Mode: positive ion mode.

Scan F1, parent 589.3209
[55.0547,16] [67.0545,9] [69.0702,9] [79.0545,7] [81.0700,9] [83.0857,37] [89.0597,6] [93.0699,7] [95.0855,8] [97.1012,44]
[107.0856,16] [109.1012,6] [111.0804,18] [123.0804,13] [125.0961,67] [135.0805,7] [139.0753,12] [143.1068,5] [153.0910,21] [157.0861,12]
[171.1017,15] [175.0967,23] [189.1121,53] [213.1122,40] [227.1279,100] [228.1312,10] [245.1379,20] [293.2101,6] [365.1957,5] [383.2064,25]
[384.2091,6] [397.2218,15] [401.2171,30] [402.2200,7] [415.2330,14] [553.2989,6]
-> Main product ions: 227.1279 C12H19O4+, 125.0961 C8H13O+. Ion formula probably C29H49O12+. Retention 212 s.

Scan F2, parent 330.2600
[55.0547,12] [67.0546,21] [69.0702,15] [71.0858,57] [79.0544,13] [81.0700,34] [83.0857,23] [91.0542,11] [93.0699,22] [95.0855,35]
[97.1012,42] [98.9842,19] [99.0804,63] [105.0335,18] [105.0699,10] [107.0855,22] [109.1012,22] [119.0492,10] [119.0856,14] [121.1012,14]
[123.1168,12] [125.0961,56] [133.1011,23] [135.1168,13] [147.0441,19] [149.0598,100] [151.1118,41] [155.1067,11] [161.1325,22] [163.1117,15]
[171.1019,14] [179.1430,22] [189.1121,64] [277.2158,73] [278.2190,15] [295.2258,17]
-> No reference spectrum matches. No formula scored well. Small ions: 97.1012 C7H13+, 95.0855 C7H11+, 71.0858 C5H11+. Retention 212 s.

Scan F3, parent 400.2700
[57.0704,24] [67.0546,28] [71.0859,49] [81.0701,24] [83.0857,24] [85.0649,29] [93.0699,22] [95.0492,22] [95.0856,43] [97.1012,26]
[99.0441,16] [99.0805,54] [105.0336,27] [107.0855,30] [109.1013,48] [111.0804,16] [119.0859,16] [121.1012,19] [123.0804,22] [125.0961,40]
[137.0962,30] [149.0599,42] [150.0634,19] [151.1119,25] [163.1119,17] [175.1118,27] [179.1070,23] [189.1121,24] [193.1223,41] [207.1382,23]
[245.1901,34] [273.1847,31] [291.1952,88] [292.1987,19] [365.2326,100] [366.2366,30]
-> Assigned ions: 365.2326 C21H33O5+, 291.1952 C18H27O3+. Likely formula C21H34O6 ([M+NH4]+, ion C21H38NO6+). Retention 213 s.

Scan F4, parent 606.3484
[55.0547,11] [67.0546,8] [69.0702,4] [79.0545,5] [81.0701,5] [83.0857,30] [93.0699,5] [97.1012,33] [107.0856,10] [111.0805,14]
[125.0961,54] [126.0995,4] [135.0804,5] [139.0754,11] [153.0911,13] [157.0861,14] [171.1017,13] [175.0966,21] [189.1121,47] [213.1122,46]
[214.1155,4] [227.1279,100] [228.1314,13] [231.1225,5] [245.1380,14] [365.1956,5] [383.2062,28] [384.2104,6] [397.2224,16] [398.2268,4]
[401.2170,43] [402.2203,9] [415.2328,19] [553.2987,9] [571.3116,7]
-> Ion formula probably C29H52NO12+. Retention 213 s.

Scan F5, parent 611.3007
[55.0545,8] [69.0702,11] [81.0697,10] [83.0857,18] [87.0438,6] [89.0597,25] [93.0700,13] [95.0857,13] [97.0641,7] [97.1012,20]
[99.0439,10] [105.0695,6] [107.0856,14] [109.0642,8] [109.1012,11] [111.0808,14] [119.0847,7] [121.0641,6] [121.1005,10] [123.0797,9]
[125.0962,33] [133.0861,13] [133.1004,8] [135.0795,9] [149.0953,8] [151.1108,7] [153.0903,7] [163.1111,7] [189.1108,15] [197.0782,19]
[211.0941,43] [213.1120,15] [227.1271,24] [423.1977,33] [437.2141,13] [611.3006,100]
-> Ion formula probably C29H48NaO12+. Retention 213 s.

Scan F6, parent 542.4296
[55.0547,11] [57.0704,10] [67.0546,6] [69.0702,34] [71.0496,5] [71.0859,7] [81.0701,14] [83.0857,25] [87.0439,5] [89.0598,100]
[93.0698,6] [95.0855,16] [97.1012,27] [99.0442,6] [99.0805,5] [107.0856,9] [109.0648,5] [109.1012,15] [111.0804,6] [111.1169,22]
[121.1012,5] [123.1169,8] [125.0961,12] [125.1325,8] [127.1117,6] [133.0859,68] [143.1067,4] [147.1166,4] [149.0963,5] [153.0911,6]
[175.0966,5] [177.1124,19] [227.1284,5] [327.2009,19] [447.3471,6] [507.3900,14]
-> Likely formula C27H56O9 ([M+NH4]+, ion C27H60NO9+). Class: Organooxygen compounds. Retention 213 s.
Possible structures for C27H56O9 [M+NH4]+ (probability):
- CCCCCCCCCCCC(O)COCCOCCOCCOCCOCCOCCOCCO (in silico) (0.09)
- CCCCCCCCCCCCOCOCCOCCOCCOCCOCCOCCOCCO (0.05)
- not listed (0.86)

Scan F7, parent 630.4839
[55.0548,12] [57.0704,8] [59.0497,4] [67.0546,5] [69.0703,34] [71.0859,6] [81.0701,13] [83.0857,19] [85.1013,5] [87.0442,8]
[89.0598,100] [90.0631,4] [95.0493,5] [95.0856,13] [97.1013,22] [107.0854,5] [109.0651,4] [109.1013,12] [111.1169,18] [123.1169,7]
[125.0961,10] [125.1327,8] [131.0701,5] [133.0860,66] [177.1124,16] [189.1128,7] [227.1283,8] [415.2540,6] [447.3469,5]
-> Ion formula probably C31H68NO11+. A better scan would help confirm this. Retention 214 s.
Possible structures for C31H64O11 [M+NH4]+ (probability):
- CCCCCCCCCCCOCCOCCOCCOCCOCCOCCOCCOCCOCCOCCO (0.19)
- CCCCCC(CCCCC)OCCOCCOCCOCCOCCOCCOCCOCCOCCOCCO (0.04)
- CCCCCCOCCOCCOCCOCCOCCOCCOCCOCCOCCOCCOCCCCC (0.04)
- CCCCCCCOCCOCCOCCOCCOCCOCCOCCOCCOCCOCCOCCCC (0.03)
- not listed (0.70)

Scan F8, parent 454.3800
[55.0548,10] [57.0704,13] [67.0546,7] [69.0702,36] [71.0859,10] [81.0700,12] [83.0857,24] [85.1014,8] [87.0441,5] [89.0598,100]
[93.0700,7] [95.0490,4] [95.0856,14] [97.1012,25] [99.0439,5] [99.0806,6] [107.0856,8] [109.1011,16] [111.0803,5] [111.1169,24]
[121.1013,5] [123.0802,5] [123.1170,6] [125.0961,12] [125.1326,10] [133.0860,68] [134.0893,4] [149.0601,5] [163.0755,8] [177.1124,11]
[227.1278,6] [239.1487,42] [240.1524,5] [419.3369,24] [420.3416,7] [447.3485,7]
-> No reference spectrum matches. No formula scored well. Small ions: 97.1012 C7H13+, 89.0598 C4H9O2+, 69.0702 C5H9+. Commonly read as 89.0598 (polyethylene glycol unit), though other structures fit. Retention 214 s.

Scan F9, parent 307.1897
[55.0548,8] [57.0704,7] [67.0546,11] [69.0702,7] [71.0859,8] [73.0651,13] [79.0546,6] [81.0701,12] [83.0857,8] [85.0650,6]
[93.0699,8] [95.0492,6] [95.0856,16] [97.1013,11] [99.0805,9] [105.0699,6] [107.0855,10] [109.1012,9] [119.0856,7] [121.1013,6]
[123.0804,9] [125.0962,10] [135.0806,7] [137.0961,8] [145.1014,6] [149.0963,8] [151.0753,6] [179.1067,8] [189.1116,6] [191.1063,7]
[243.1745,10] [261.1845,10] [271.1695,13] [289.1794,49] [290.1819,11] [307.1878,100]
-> Ion formula probably C18H27O4+. A better scan would help confirm this. Retention 214 s.

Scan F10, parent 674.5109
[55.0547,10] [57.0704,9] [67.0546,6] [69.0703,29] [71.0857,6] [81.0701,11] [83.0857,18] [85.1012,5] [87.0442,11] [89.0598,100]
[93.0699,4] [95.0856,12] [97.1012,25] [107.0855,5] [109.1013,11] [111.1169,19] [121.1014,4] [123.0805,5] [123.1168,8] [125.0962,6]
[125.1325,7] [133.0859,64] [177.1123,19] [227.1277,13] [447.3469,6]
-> [M+NH4]+ of C33H68O12; a weak lead is CCCCCCCCCCCOCCOCCOCCOCCOCCOCCOCCOCCOCCOCCOCCO or something close to it. Retention 214 s.

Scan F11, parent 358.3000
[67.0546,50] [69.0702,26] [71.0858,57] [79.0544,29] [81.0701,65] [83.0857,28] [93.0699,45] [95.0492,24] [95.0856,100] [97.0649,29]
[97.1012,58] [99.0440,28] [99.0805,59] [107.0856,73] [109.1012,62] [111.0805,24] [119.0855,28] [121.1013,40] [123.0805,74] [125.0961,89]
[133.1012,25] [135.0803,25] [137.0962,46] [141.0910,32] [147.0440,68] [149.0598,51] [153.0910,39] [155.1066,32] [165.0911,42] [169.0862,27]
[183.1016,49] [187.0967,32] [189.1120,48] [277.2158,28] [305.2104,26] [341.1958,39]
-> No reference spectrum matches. No formula scored well. Small ions: 107.0856 C8H11+, 95.0856 C7H11+, 81.0701 C6H9+. Retention 214 s.

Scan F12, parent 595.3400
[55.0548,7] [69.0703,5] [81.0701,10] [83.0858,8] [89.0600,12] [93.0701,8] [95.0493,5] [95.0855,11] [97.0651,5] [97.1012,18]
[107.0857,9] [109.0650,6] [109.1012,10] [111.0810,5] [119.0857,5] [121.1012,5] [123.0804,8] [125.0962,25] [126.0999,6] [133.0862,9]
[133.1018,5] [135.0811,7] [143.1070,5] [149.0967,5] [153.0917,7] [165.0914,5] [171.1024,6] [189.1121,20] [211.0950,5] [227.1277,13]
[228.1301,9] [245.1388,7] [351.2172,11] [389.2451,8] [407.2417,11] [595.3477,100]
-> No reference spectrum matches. No formula scored well. Small ions: 97.1012 C7H13+, 95.0855 C7H11+, 89.0600 C4H9O2+. Commonly read as 89.0600 (polyethylene glycol unit), though other structures fit. Retention 214 s.

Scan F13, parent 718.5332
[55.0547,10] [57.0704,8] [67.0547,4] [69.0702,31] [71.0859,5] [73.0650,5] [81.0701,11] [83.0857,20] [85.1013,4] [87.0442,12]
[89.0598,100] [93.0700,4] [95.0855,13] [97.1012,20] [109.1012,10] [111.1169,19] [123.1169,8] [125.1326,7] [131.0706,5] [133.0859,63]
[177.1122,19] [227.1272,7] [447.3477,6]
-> Peaks explained: 133.0859 C6H13O3+, 89.0598 C4H9O2+. [M+NH4]+ of C35H72O13; a weak lead is CCCCCCCCCCCOCCOCCOCCOCCOCCOCCOCCOCCOCCOCCOCCOCCO or something close to it. Retention 215 s.
Possible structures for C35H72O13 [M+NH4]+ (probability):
- CCCCCCCCCCCOCCOCCOCCOCCOCCOCCOCCOCCOCCOCCOCCOCCO (0.24)
- not listed (0.76)

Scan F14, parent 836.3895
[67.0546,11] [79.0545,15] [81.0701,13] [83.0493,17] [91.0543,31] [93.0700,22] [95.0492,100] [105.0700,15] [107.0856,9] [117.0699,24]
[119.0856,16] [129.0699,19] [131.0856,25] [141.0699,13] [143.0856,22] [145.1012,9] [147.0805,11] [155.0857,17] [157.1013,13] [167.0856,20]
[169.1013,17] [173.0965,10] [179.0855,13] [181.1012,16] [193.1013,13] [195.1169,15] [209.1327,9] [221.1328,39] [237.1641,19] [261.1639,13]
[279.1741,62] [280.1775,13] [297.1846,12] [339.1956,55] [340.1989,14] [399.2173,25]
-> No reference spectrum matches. No formula scored well. Small ions: 131.0856 C10H11+, 117.0699 C9H9+, 91.0543 C7H7+. Commonly read as 91.0543 (benzyl or tropylium), though other structures fit. Retention 215 s.

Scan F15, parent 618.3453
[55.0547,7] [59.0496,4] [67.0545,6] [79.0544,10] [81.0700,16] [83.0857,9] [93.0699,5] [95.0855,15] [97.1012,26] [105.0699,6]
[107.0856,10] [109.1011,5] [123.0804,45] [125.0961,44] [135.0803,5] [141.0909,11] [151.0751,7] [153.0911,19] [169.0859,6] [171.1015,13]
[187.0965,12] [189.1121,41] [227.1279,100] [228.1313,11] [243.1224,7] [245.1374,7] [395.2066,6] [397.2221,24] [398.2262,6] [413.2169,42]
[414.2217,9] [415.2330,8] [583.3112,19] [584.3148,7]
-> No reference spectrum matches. No formula scored well. Precursor loses H2O + NH3 to 583.3112. Small ions: 97.1012 C7H13+, 95.0855 C7H11+, 81.0700 C6H9+. Retention 215 s.

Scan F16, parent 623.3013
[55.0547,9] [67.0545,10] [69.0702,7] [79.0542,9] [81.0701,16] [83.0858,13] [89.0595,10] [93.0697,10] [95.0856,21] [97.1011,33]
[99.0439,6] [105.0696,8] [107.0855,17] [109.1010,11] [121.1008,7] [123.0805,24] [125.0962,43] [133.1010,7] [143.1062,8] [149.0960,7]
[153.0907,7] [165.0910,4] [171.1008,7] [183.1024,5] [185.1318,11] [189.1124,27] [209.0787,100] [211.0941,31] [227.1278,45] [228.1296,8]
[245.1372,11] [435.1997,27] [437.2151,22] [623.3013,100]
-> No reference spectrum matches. No formula scored well. Small ions: 107.0855 C8H11+, 97.1011 C7H13+, 95.0856 C7H11+. Retention 215 s.

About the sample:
Species: Homo sapiens
Instrument: Q Exactive
Study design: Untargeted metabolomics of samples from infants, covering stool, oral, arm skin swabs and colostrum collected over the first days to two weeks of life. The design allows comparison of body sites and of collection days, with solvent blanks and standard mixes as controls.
Sample metadata: material: oral cavity swab; extract: ethanol-water (9:1); time: day 3; method: C18 reverse phase, positive ESI, Q Exactive
Accession: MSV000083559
